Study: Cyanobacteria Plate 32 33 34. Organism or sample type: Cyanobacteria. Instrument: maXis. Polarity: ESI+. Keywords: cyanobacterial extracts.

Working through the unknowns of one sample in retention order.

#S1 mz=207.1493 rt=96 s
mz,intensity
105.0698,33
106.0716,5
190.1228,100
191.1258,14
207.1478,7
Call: Tentatively 4-amino-N-(2-phenylethyl)butanamide, NCCCC(=O)NCCc1ccccc1 (C12H18N2O, [M+H]+).
Ranked candidates for C12H18N2O [M+H]+: 4-amino-N-(2-phenylethyl)butanamide, NCCCC(=O)NCCc1ccccc1 68%; not listed 32%
Assigned peaks: 207.1478: C12H19N2O+ precursor; 190.1228: C12H16NO+ (NH3 lost); 105.0698: C8H9+

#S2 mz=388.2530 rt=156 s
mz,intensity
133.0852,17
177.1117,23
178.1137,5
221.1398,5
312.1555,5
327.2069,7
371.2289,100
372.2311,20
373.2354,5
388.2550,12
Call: Likely Octaethylene glycol, OCCOCCOCCOCCOCCOCCOCCOCCO (C16H34O9, [M+NH4]+).
Ranked candidates for C16H34O9 [M+NH4]+: Octaethylene glycol, OCCOCCOCCOCCOCCOCCOCCOCCO 88%; not listed 12%
Assigned peaks: 388.2550: C16H38NO9+ precursor; 371.2289: C16H35O9+ (NH3 lost); 177.1117: C8H17O4+; 133.0852: C6H13O3+

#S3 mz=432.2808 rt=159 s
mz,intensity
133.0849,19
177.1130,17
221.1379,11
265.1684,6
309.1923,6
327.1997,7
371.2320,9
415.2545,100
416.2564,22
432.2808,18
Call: Likely Nonaethylene glycol, OCCOCCOCCOCCOCCOCCOCCOCCOCCO (C18H38O10, [M+NH4]+).
Ranked candidates for C18H38O10 [M+NH4]+: Nonaethylene glycol, OCCOCCOCCOCCOCCOCCOCCOCCOCCO 85%; not listed 15%
Assigned peaks: 432.2808: C18H42NO10+ precursor; 415.2545: C18H39O10+ (NH3 lost); 327.1997: C14H31O8+; 221.1379: C10H21O5+; 177.1130: C8H17O4+; 133.0849: C6H13O3+

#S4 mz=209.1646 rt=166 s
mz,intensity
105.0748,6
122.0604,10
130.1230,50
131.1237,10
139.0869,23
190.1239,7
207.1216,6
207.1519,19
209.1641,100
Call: C12H21N2O+; most likely C12H20N2O as [M+H]+. No structure assigned.
Assigned peaks: 209.1641: C12H21N2O+ precursor; 139.0869: C7H11N2O+ (C5H10 lost); 130.1230: C7H16NO+ (C5H5N lost); 122.0604: C7H8NO+ (C5H13N lost)

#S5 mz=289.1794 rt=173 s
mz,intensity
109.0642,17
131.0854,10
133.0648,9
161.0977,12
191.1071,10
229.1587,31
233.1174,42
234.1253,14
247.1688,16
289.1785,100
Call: C18H25O3+; most likely C18H24O3 as [M+H]+. No structure assigned.
Ranked candidates for C18H24O3 [M+H]+: CC(=O)c1cc(CC=C(C)C)c2c(c1)CC(C(C)(C)O)O2 14%; CC(=O)c1cc(CC=C(C)C)c2c(c1)CC(O)C(C)(C)O2 (in silico) 14%; [4-hydroxy-2,6-bis(3-methylbut-2-enyl)phenyl] acetate, CC(=O)Oc1c(CC=C(C)C)cc(O)cc1CC=C(C)C 3%; not listed 69%
Assigned peaks: 289.1785: C18H25O3+ precursor; 247.1688: C16H23O2+ (C2H2O lost); 234.1253: C14H18O3+•; 233.1174: C14H17O3+ (C4H8 lost); 229.1587: C16H21O+ (C2H4O2 lost); 191.1071: C12H15O2+ (C6H10O lost); 133.0648: C9H9O+; 131.0854: C10H11+; 109.0642: C7H9O+

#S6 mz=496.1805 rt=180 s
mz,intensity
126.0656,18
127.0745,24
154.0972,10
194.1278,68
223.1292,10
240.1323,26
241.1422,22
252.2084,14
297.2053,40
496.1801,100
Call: Ion formula probably C23H35BrN3O4+. This ion alone may not settle the call.
Assigned peaks: 496.1801: C23H35BrN3O4+ precursor; 297.2053: C17H29O4+; 194.1278: C10H16N3O+; 154.0972: C7H12N3O+; 127.0745: C7H11O2+; 126.0656: C5H8N3O+

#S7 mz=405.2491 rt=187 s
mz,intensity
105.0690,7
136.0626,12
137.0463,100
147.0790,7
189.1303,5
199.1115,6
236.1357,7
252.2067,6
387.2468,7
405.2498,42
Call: C21H33N4O4+; most likely C21H32N4O4 as [M+H]+. No structure assigned. A better scan would help confirm this.
Assigned peaks: 405.2498: C21H33N4O4+ precursor; 252.2067: C14H26N3O+; 199.1115: C14H15O+; 137.0463: C5H5N4O+; 136.0626: C7H8N2O+•; 105.0690: C8H9+

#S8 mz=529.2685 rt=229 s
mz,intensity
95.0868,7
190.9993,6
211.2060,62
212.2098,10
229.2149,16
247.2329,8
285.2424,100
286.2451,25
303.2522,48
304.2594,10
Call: A weak lead: SQMG 14:0, C23H44O11S, [M+H]+.
Assigned peaks: 303.2522: C17H35O4+; 285.2424: C17H33O3+; 229.2149: C14H29O2+; 211.2060: C14H27O+

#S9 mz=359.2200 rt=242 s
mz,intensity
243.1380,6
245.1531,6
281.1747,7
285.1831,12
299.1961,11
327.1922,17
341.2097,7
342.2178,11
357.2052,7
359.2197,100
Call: Ion formula probably C22H31O4+. A better scan would help confirm this.
Assigned peaks: 359.2197: C22H31O4+ precursor; 342.2178: C22H30O3+•; 341.2097: C22H29O3+ (H2O lost); 285.1831: C19H25O2+ (C3H6O2 lost); 281.1747: C16H25O4+ (C6H6 lost); 245.1531: C16H21O2+; 243.1380: C16H19O2+

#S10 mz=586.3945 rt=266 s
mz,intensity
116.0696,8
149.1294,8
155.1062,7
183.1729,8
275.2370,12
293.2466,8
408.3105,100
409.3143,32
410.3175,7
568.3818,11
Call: Neutral losses: H2O to 568.3818. Low-mass fragments fit 116.0696 C5H10NO2+.

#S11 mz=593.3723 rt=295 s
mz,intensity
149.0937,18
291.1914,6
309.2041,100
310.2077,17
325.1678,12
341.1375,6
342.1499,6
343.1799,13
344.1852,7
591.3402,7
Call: No annotation.

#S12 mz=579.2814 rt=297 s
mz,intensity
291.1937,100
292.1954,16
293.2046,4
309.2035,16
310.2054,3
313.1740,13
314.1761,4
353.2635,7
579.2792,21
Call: A weak lead: SQMG 16:0, C25H48O11S, [M+Na]+. A better scan would help confirm this.
Assigned peaks: 579.2792: C25H48NaO11S+ precursor; 309.2035: C16H30NaO4+

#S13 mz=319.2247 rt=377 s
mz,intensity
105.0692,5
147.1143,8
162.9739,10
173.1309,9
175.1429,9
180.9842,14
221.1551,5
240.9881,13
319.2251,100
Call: Ion formula probably C18H32NaO3+. A better scan would help confirm this.

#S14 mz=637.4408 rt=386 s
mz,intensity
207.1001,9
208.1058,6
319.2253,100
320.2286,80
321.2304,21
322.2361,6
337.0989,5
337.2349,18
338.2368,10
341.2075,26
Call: Ion formula probably C35H61N2O8+. A better scan would help confirm this.
Assigned peaks: 341.2075: C17H29N2O5+; 338.2368: C22H30N2O+•; 319.2253: C20H31O3+; 207.1001: C12H15O3+

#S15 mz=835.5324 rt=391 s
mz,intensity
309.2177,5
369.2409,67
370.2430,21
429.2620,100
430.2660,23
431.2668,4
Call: Ion formula probably C48H76NaO10+.
Assigned peaks: 309.2177: C20H30NaO+

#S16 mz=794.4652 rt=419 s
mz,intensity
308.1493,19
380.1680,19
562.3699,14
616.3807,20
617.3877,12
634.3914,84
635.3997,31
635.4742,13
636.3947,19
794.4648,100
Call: C40H69NNaO13+; most likely C40H69NO13 as [M+Na]+. No structure assigned.
Assigned peaks: 794.4648: C40H69NNaO13+ precursor; 635.4742: C34H67O10+; 616.3807: C33H55NNaO8+; 308.1493: C16H22NO5+

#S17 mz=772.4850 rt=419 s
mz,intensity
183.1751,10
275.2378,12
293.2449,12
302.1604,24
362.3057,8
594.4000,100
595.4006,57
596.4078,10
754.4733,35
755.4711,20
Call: Ion formula probably C40H70NO13+. This ion alone may not settle the call.
Assigned peaks: 754.4733: C40H68NO12+ (H2O lost); 596.4078: C37H56O6+•; 595.4006: C37H55O6+; 594.4000: C33H56NO8+; 362.3057: C23H40NO2+; 302.1604: C14H24NO6+; 275.2378: C19H31O+; 183.1751: C12H23O+

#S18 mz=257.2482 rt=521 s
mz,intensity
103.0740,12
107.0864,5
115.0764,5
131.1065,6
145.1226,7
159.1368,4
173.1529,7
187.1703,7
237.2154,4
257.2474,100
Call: Ion formula probably C16H33O2+.

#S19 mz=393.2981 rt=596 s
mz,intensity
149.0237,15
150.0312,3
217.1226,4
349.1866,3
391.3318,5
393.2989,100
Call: Ion formula probably C22H42NaO4+. A better scan would help confirm this.

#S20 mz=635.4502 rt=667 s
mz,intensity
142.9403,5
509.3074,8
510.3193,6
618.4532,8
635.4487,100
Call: Ion formula probably C35H64NaO8+.
Ranked candidates for C35H64O8 [M+Na]+: Annopentocin A, CCCCCCCCCCCCC(O)C(O)CCC(O)C1CCC(CC(O)CCCCCC(O)CC2=CC(C)OC2=O)O1 16%; Muricatocin a, CCCCCCCCCCCCC(O)C1CCC(C(O)CCC(O)CC(O)CCCCCC(O)CC2=CC(C)OC2=O)O1 5%; not listed 79%
Assigned peaks: 635.4487: C35H64NaO8+ precursor; 509.3074: C26H46NaO8+

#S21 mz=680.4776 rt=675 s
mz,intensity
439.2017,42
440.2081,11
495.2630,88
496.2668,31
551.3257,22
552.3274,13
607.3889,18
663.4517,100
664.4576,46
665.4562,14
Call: Likely Tris(2,4-di-tert-butylphenyl)phosphate, CC(C)(C)c1ccc(OP(=O)(Oc2ccc(C(C)(C)C)cc2C(C)(C)C)Oc2ccc(C(C)(C)C)cc2C(C)(C)C)c(C(C)(C)C)c1 (C42H63O4P, [M+NH4]+). Class: Organic phosphoric acids and derivatives.
Ranked candidates for C42H63O4P [M+NH4]+: Tris(2,4-di-tert-butylphenyl)phosphate, CC(C)(C)c1ccc(OP(=O)(Oc2ccc(C(C)(C)C)cc2C(C)(C)C)Oc2ccc(C(C)(C)C)cc2C(C)(C)C)c(C(C)(C)C)c1 83%; not listed 17%
Assigned peaks: 663.4517: C42H64O4P+ (NH3 lost); 607.3889: C38H56O4P+ (C4H11N lost); 551.3257: C34H48O4P+; 495.2630: C30H40O4P+; 440.2081: C26H33O4P+•; 439.2017: C26H32O4P+

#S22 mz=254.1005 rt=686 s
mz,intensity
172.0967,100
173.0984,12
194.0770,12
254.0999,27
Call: Tentatively 2-[acetyl(2-acetyloxyethyl)amino]ethyl acetate, CC(=O)OCCN(CCOC(C)=O)C(C)=O or a related isomer (C10H17NO5, [M+Na]+). Class: Carboxylic acids and derivatives.
Ranked candidates for C10H17NO5 [M+Na]+: 2-[acetyl(2-acetyloxyethyl)amino]ethyl acetate, CC(=O)OCCN(CCOC(C)=O)C(C)=O 28%; not listed 72%
Assigned peaks: 254.0999: C10H17NNaO5+ precursor; 172.0967: C8H14NO3+ (C2H3NaO2 lost)
